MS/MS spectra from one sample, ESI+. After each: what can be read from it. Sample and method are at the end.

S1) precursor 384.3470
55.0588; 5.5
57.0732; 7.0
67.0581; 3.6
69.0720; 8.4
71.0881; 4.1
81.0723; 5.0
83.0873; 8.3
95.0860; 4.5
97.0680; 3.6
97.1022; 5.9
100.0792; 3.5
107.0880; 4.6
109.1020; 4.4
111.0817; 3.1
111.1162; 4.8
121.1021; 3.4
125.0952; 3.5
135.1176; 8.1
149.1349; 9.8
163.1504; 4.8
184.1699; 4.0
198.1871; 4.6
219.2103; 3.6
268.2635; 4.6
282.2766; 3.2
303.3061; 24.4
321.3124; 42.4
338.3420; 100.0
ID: Ion C23H46NO3+, likely [M+H]+ of C23H45NO3; structure open. A better scan would help confirm this. Confidence 0.89. Retention 2069 s.
Annotated peaks: m/z 95.0860 C7H11+ | m/z 97.1022 C7H13+ | m/z 109.1020 C8H13+ | m/z 111.1162 C8H15+ | m/z 135.1176 C10H15+ | m/z 268.2635 C17H34NO+ (C6H12O2 lost) | m/z 303.3061 C22H39+ (CH7NO3 lost) | m/z 338.3420 C22H44NO+ (CH2O2 lost)

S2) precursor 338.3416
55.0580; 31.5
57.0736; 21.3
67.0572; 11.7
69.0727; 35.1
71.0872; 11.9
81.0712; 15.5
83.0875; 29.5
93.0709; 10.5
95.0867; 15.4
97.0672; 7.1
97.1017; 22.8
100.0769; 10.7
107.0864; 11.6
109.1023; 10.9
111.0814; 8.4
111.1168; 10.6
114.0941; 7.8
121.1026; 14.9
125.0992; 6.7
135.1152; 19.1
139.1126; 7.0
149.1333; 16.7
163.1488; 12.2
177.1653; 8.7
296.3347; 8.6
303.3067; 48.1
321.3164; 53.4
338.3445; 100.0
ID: Tentatively the lipid FA 22:1 amide (C22H43NO, [M+H]+). Retention 2072 s.

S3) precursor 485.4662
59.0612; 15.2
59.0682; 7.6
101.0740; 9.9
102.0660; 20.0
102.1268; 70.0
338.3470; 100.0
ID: Fragments with one fitting formula: 102.0660 C3H8N3O+, 59.0612 C2H7N2+. Retention 2078 s.

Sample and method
Source given for the study: vinegar
MS platform: Agilent 5977B,  TripleTOF5600
Material: commercial vinegar
Dataset: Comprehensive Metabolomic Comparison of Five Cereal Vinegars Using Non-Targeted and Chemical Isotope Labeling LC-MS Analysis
Tags: GC-MS, LC-MS
